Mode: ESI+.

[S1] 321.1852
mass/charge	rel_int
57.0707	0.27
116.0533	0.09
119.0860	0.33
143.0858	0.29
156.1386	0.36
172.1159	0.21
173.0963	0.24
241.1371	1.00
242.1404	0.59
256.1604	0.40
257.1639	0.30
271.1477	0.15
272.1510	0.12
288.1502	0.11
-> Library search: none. No formula scored well. By mass alone: 143.0858 C11H11+, 119.0860 C9H11+, 57.0707 C4H9+. Elutes at 27.9 min.

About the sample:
Source given for the study: environmental samples
This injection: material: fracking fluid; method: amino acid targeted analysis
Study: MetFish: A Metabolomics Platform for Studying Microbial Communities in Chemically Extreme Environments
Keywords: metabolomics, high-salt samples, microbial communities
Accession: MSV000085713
